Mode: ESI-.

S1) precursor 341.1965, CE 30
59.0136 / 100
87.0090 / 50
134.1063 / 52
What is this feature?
Best ion formula, uncertain: C18H29O6-. The spectrum may be mixed. Retention time: 590 s.
Fragment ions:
- 59.0136: C2H3O2-
- 87.0090: C3H3O3-

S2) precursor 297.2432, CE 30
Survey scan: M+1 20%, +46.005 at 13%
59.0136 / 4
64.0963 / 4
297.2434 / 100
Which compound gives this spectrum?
Composition C18H33O3-; not identified further. A better scan would help confirm this. Retention time: 591 s.

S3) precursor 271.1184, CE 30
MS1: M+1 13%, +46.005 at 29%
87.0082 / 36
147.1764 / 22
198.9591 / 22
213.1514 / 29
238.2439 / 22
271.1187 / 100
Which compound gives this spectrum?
Composition C13H19O6-; not identified further. A better scan would help confirm this. Retention time: 591 s.

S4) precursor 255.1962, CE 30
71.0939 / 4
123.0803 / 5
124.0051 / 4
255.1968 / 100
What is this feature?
Best ion formula, uncertain: C15H27O3-. A better scan would help confirm this. The spectrum may be mixed. Retention time: 591 s.

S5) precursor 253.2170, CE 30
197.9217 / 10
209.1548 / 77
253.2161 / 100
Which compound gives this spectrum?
C16H29O2-; most likely C16H30O2 as [M-H]-. No structure assigned. A better scan would help confirm this. The spectrum may be mixed. Retention time: 591 s.
Fragment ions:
- 209.1548: C13H21O2- (C3H8 lost)
- 253.2161: C16H29O2- precursor

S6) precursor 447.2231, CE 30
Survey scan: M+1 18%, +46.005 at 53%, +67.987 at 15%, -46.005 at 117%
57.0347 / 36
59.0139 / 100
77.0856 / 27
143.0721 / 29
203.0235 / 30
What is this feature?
Best ion formula, uncertain: C21H35O10-. Retention time: 591 s.
Fragment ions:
- 57.0347: C3H5O-
- 59.0139: C2H3O2-
- 143.0721: C7H11O3-

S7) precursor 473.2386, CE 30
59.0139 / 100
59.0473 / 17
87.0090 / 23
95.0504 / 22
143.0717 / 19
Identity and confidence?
Best ion formula, uncertain: C23H37O10-. A better scan would help confirm this. The spectrum may be mixed. Retention time: 591 s.
Fragment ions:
- 59.0139: C2H3O2-
- 87.0090: C3H3O3-
- 95.0504: C6H7O-
- 143.0717: C7H11O3-

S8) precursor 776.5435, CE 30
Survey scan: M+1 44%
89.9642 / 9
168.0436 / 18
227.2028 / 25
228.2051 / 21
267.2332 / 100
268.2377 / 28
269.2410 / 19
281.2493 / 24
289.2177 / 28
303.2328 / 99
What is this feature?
C41H79NO10P-; most likely C40H78NO8P as [M+HCOO]-. No structure assigned. Class: Glycerophospholipids. Retention time: 591 s.
Fragment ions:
- 168.0436: C4H11NO4P-
- 267.2332: C17H31O2-
- 281.2493: C18H33O2-
- 289.2177: C19H29O2-
- 303.2328: C20H31O2-

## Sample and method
Species: Caenorhabditis elegans
Mass spectrometer: Thermo Orbitrap ID-X Tribrid
Genotype: wild type
Time: day 1 adult
Method: negative mode lipidomics, C18
Material: whole worms (day 1 adults)
Medium: NGM plates with OP50, 51 mM NaCl
Run details: sample source: C.Elegans tissue
Project: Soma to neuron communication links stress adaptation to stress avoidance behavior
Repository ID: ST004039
